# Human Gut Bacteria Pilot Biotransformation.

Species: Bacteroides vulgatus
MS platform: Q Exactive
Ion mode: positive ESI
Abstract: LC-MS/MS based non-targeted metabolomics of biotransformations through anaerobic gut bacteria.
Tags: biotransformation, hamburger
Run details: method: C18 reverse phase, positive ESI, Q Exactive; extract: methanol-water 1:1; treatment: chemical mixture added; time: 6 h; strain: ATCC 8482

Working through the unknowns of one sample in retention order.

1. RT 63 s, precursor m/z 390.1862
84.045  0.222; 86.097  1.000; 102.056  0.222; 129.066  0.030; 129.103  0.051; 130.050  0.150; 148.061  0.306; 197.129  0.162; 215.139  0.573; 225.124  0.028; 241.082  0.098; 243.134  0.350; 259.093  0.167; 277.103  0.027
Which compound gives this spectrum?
[M+H]+ of C16H27N3O8; a weak lead is Leu-Glu-Glu, CC(C)CC(N)C(=O)NC(CCC(=O)O)C(=O)NC(CCC(=O)O)C(=O)O or something close to it. Class: Polypeptides. Confidence 0.52.
Possible structures for C16H27N3O8 [M+H]+ (probability): 0.40 Leu-Glu-Glu, CC(C)CC(N)C(=O)NC(CCC(=O)O)C(=O)NC(CCC(=O)O)C(=O)O | 0.06 Ile-Glu-Glu, CCC(C)C(N)C(=O)NC(CCC(=O)O)C(=O)NC(CCC(=O)O)C(=O)O | 0.54 something else
Peak assignments: m/z 84.045 C4H6NO+ | m/z 86.097 C5H12N+ | m/z 102.056 C4H8NO2+ | m/z 129.103 C6H13N2O+ | m/z 130.050 C5H8NO3+ | m/z 148.061 C5H10NO4+ | m/z 197.129 C10H17N2O2+ | m/z 215.139 C10H19N2O3+ | m/z 241.082 C10H13N2O5+ | m/z 243.134 C11H19N2O4+ | m/z 259.093 C10H15N2O6+

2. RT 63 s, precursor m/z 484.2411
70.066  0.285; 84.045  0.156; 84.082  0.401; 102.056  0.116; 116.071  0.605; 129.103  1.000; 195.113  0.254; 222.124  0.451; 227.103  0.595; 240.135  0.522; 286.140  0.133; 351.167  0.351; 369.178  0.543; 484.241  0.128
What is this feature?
C21H34N5O8+; most likely C21H33N5O8 as [M+H]+. No structure assigned. Confidence 0.86.
Possible structures (probability): 0.07 NCCCCC(NC(=O)C1CCC(=O)N1)C(=O)NC(CCC(=O)O)C(=O)N1CCCC1C(=O)O as [M+H]+ (in silico) | 0.05 NCCCCC(NC(=O)C(N)CCC(=O)O)C(=O)NC(CCC(=O)O)C(=O)N1CCCC1C(=O)O as [M+H-H2O]+ (in silico) | 0.88 something else
Peak assignments: m/z 70.066 C4H8N+ | m/z 84.045 C4H6NO+ | m/z 84.082 C5H10N+ | m/z 102.056 C4H8NO2+ | m/z 116.071 C5H10NO2+ | m/z 129.103 C6H13N2O+ | m/z 195.113 C10H15N2O2+ | m/z 222.124 C11H16N3O2+ | m/z 227.103 C10H15N2O4+ | m/z 240.135 C11H18N3O3+ | m/z 286.140 C12H20N3O5+ | m/z 351.167 C16H23N4O5+ | m/z 369.178 C16H25N4O6+ | m/z 484.241 C21H34N5O8+ precursor

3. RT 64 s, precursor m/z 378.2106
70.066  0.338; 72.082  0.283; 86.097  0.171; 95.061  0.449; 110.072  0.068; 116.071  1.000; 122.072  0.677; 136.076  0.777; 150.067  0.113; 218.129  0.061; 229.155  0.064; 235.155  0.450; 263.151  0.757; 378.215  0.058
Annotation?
Fragments with one fitting formula: 136.076 C8H10NO+, 122.072 C6H8N3+, 116.071 C5H10NO2+, 110.072 C5H8N3+, 95.061 C5H7N2+, 86.097 C5H12N+, 72.082 C4H10N+, 70.066 C4H8N+. Commonly read as 136.076 (tyrosine immonium), 86.097 (leucine or isoleucine immonium), 70.066 (proline immonium), though other structures fit.
